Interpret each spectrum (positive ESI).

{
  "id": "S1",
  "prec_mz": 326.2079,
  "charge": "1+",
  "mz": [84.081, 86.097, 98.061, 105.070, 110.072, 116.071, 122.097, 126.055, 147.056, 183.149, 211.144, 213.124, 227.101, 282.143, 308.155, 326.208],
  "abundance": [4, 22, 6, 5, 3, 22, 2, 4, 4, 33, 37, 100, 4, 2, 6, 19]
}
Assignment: [M+H]+ of C16H27N3O4; a weak lead is Ile-Pro-Pro, CCC(C)C(N)C(=O)N1CCCC1C(=O)N1CCCC1C(=O)O or something close to it. (p = 0.51). tR 1.7 min.
Peak formulas, by exact mass: 326.208 precursor | 213.124 C10H17N2O3+ | 211.144 C11H19N2O2+ | 183.149 C10H19N2O+ | 116.071 C5H10NO2+ | 105.070 C8H9+ | 98.061 C5H8NO+ | 86.097 C5H12N+ | 84.081 C5H10N+
Chance of each structure for C16H27N3O4 [M+H]+: Ile-Pro-Pro, CCC(C)C(N)C(=O)N1CCCC1C(=O)N1CCCC1C(=O)O 24% | Leu-Pro-Pro, CC(C)CC(N)C(=O)N1CCCC1C(=O)N1CCCC1C(=O)O 22% | other 54%

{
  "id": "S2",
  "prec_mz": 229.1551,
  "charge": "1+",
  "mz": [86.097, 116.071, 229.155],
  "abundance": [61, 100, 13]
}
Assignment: C11H21N2O3+; most likely C11H20N2O3 as [M+H]+. No structure assigned. (p = 0.99). tR 1.8 min.
Peak formulas, by exact mass: 229.155 precursor | 116.071 C5H10NO2+ | 86.097 C5H12N+
Chance of each structure for C11H20N2O3 [M+H]+: H-Ile-Pro-OH, CCC(C)C(N)C(=O)N1CCCC1C(=O)O 29% | Leucylproline, CC(C)CC(N)C(=O)N1CCCC1C(=O)O 17% | other 54%

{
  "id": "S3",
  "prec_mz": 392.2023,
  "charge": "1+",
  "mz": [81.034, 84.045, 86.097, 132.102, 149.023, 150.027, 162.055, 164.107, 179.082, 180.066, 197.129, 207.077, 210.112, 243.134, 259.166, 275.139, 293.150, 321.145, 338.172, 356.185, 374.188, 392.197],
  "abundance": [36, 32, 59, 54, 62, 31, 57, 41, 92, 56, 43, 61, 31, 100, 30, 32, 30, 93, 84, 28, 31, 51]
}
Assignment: Formula candidates: C16H30N3O8+ 0.17. Losses from the precursor: 3 H2O to 338.172. Small ions: 86.097 C5H12N+, 84.045 C4H6NO+, 81.034 C5H5O+. tR 1.8 min.

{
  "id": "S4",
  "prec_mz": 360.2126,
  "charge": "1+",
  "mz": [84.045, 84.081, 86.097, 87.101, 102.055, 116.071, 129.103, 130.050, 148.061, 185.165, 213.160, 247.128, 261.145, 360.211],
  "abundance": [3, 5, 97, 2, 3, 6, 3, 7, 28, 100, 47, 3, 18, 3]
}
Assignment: [M+H]+ of C16H29N3O6; a weak lead is Ile-Val-Glu, CCC(C)C(N)C(=O)NC(C(=O)NC(CCC(=O)O)C(=O)O)C(C)C or something close to it. (p = 0.52). tR 1.8 min.
Peak formulas, by exact mass: 360.211 precursor | 261.145 C11H21N2O5+ (C5H9NO lost) | 213.160 C11H21N2O2+ | 185.165 C10H21N2O+ | 148.061 C5H10NO4+ | 130.050 C5H8NO3+ | 116.071 C5H10NO2+ | 86.097 C5H12N+ | 84.081 C5H10N+
Chance of each structure for C16H29N3O6 [M+H]+: Leu-Val-Glu, CC(C)CC(N)C(=O)NC(C(=O)NC(CCC(=O)O)C(=O)O)C(C)C 18% | Ile-Val-Glu, CCC(C)C(N)C(=O)NC(C(=O)NC(CCC(=O)O)C(=O)O)C(C)C 9% | Val-Leu-Glu, CC(C)CC(NC(=O)C(N)C(C)C)C(=O)NC(CCC(=O)O)C(=O)O 4% | other 69%

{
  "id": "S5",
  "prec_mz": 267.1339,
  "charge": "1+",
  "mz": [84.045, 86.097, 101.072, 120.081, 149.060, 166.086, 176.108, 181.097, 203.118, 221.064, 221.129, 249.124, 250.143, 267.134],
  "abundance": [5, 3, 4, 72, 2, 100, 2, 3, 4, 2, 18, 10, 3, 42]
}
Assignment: [M+H]+ of C13H18N2O4; probably H-Thr-Phe-OH, CC(O)C(N)C(=O)NC(Cc1ccccc1)C(=O)O or a near isomer. (p = 0.86). tR 1.8 min.
Peak formulas, by exact mass: 267.134 precursor | 249.124 C13H17N2O3+ (H2O lost) | 221.129 C12H17N2O2+ (CH2O2 lost) | 166.086 C9H12NO2+ | 120.081 C8H10N+ | 101.072 C4H9N2O+ | 84.045 C4H6NO+
Chance of each structure for C13H18N2O4 [M+H]+: H-Thr-Phe-OH, CC(O)C(N)C(=O)NC(Cc1ccccc1)C(=O)O 86% | other 14%

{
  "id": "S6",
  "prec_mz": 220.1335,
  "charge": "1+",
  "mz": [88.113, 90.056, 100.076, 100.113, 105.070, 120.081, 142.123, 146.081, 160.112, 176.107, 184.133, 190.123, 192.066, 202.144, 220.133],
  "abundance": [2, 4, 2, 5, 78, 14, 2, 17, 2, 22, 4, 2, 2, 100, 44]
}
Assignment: Ion formula probably C13H18NO2+. A better scan would help confirm this. tR 1.8 min.

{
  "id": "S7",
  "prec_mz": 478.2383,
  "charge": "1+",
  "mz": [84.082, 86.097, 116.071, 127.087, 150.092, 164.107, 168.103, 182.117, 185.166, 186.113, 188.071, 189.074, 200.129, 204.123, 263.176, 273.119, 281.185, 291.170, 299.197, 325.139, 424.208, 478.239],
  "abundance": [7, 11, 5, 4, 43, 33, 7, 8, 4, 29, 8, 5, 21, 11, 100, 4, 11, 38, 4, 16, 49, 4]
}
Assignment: Losses from the precursor: 3 H2O to 424.208. Small ions: 86.097 C5H12N+, 84.082 C5H10N+. tR 1.9 min.

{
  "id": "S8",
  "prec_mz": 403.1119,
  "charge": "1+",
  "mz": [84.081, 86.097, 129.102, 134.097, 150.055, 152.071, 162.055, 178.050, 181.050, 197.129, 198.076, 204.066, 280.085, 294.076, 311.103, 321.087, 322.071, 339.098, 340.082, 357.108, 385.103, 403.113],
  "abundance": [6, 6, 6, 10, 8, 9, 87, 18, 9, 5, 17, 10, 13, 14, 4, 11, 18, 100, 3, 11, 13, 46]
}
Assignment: C19H19N2O8+; most likely C19H18N2O8 as [M+H]+. No structure assigned. Class: Carboxylic acids and derivatives. (p = 0.75). tR 1.9 min.
Peak formulas, by exact mass: 403.113 precursor | 385.103 C19H17N2O7+ (H2O lost) | 357.108 C18H17N2O6+ (CH2O2 lost) | 339.098 C18H15N2O5+ (CH2O2 + H2O lost) | 322.071 C18H12NO5+ (CH7NO3 lost) | 321.087 C18H13N2O4+ (CH6O4 lost) | 294.076 C17H12NO4+ | 280.085 C16H12N2O3+• | 204.066 C11H10NO3+ | 198.076 C9H12NO4+ | 181.050 C9H9O4+ | 178.050 C9H8NO3+ | 162.055 C9H8NO2+ | 152.071 C8H10NO2+ | 150.055 C8H8NO2+ | 134.097 C9H12N+ | 86.097 C5H12N+ | 84.081 C5H10N+

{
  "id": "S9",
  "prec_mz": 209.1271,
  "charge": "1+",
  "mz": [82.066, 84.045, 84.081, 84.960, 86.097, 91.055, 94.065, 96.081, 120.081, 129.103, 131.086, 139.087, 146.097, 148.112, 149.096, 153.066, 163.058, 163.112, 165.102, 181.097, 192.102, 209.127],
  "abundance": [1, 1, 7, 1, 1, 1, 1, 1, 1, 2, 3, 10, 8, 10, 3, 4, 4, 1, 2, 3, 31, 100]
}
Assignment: Losses from the precursor: NH3 to 192.102, C2H4 to 181.097, C4H8 to 153.066. Small ions: 148.112 C10H14N+, 146.097 C10H12N+, 131.086 C10H11+, 84.081 C5H10N+. tR 1.9 min.

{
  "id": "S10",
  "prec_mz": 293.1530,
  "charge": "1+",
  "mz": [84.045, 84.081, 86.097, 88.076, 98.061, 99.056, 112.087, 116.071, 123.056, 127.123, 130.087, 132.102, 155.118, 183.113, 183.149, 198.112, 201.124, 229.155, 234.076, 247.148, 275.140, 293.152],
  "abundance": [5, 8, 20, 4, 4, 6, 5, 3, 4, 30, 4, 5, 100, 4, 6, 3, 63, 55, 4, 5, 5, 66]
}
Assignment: Formula candidates: C12H25N2O4S+ 0.90. Top candidate: [M+H]+ of C12H24N2O4S. Assuming C12H25N2O4S+: fragments: 247.148 C11H23N2O2S+, 229.155 C11H21N2O3+, 201.124 C9H17N2O3+, 183.149 C10H19N2O+, 155.118 C8H15N2O+, 132.102 C6H14NO2+, 130.087 C6H12NO2+, 127.123 C7H15N2+, 99.056 C4H7N2O+, 98.061 C5H8NO+, 86.097 C5H12N+, 84.081 C5H10N+, 84.045 C4H6NO+. tR 2.0 min.

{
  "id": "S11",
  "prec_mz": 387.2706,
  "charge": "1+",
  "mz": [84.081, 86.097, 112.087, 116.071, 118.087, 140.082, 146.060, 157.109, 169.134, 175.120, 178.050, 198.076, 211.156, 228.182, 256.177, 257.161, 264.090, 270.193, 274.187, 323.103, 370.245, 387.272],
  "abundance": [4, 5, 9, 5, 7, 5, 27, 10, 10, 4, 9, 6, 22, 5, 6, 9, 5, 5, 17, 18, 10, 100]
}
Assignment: Ion formula probably C17H35N6O4+. (p = 0.78). tR 2.0 min.
Peak formulas, by exact mass: 387.272 precursor | 370.245 C17H32N5O4+ (NH3 lost) | 274.187 C11H24N5O3+ | 270.193 C12H24N5O2+ | 257.161 C11H21N4O3+ | 256.177 C11H22N5O2+ | 228.182 C10H22N5O+ | 211.156 C10H19N4O+ | 198.076 C9H12NO4+ | 178.050 C9H8NO3+ | 175.120 C6H15N4O2+ | 169.134 C9H17N2O+ | 157.109 C6H13N4O+ | 146.060 C9H8NO+ | 140.082 C6H10N3O+ | 118.087 C5H12NO2+ | 116.071 C5H10NO2+ | 112.087 C5H10N3+ | 86.097 C5H12N+ | 84.081 C5H10N+

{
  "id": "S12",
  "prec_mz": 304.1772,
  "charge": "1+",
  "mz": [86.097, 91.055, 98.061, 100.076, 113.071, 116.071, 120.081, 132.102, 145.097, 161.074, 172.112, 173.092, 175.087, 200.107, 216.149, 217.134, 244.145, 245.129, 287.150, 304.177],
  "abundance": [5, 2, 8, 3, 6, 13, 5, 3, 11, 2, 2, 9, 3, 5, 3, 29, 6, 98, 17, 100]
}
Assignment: [M+H]+ of C15H21N5O2; probably N=C(N)NCCCC1NC(=O)C(Cc2ccccc2)NC1=O or a near isomer. Class: Carboxylic acids and derivatives. (p = 0.73). tR 2.0 min.
Peak formulas, by exact mass: 304.177 precursor | 287.150 C15H19N4O2+ (NH3 lost) | 245.129 C14H17N2O2+ (CH5N3 lost) | 244.145 C14H18N3O+ (CH4N2O lost) | 217.134 C13H17N2O+ (C2H5N3O lost) | 200.107 C13H14NO+ | 145.097 C6H13N2O2+ | 120.081 C8H10N+ | 116.071 C5H10NO2+ | 113.071 C5H9N2O+ | 98.061 C5H8NO+ | 86.097 C5H12N+
Chance of each structure for C15H21N5O2 [M+H]+: N=C(N)NCCCC1NC(=O)C(Cc2ccccc2)NC1=O 73% | other 27%

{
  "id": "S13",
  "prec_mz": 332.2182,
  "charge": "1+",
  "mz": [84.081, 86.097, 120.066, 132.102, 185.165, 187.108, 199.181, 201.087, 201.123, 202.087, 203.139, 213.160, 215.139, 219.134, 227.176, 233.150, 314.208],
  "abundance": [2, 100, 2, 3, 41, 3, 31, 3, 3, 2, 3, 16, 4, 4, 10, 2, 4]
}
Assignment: C15H30N3O5+; most likely C15H29N3O5 as [M+H]+. No structure assigned. (p = 0.97). tR 2.0 min.
Peak formulas, by exact mass: 314.208 C15H28N3O4+ (H2O lost) | 227.176 C12H23N2O2+ | 219.134 C9H19N2O4+ | 213.160 C11H21N2O2+ | 199.181 C11H23N2O+ | 185.165 C10H21N2O+ | 86.097 C5H12N+
Chance of each structure for C15H29N3O5 [M+H]+: Ile-Ile-Ser, CCC(C)C(N)C(=O)NC(C(=O)NC(CO)C(=O)O)C(C)CC 9% | Ile-Leu-Ser, CCC(C)C(N)C(=O)NC(CC(C)C)C(=O)NC(CO)C(=O)O 8% | Leu-Ile-Ser, CCC(C)C(NC(=O)C(N)CC(C)C)C(=O)NC(CO)C(=O)O 7% | Leu-Leu-Ser, CC(C)CC(N)C(=O)NC(CC(C)C)C(=O)NC(CO)C(=O)O 5% | other 71%

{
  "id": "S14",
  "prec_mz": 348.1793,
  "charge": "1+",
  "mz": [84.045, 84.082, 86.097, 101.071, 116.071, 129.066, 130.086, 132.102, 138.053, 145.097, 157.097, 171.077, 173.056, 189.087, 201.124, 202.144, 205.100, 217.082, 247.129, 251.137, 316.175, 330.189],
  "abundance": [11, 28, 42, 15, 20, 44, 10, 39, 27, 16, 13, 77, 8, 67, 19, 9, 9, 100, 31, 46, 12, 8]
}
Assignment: Small ions: 171.077 C7H11N2O3+, 145.097 C6H13N2O2+, 132.102 C6H14NO2+, 129.066 C5H9N2O2+, 116.071 C5H10NO2+, 101.071 C4H9N2O+, 86.097 C5H12N+, 84.082 C5H10N+, 84.045 C4H6NO+. tR 2.0 min.

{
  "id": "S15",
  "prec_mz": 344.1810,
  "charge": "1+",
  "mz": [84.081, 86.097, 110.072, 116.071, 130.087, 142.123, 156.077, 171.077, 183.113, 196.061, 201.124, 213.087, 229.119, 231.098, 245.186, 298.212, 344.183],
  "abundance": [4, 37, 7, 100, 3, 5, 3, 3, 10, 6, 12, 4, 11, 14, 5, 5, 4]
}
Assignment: [M+H]+ of C15H25N3O6; a weak lead is Leu-Asp-Pro, CC(C)CC(N)C(=O)NC(CC(=O)O)C(=O)N1CCCC1C(=O)O or something close to it. Class: Polypeptides. (p = 0.52). tR 2.1 min.
Peak formulas, by exact mass: 344.183 precursor | 245.186 C12H25N2O3+ (C3HNO3 lost) | 231.098 C9H15N2O5+ | 229.119 C10H17N2O4+ | 213.087 C9H13N2O4+ | 201.124 C9H17N2O3+ | 196.061 C9H10NO4+ | 183.113 C9H15N2O2+ | 142.123 C8H16NO+ | 116.071 C5H10NO2+ | 110.072 C5H8N3+ | 86.097 C5H12N+ | 84.081 C5H10N+
Chance of each structure for C15H25N3O6 [M+H]+: Ile-Asp-Pro, CCC(C)C(N)C(=O)NC(CC(=O)O)C(=O)N1CCCC1C(=O)O 18% | Leu-Asp-Pro, CC(C)CC(N)C(=O)NC(CC(=O)O)C(=O)N1CCCC1C(=O)O 17% | other 65%

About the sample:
Organism: Mus musculus
Acquired on: Q Exactive
Preparation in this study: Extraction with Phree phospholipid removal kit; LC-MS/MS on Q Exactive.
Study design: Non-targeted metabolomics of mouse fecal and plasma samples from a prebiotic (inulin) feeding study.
Treatment: inulin prebiotic
Extract: Phree phospholipid removal kit
Material: feces
Data set: Plasma and Fecal Samples
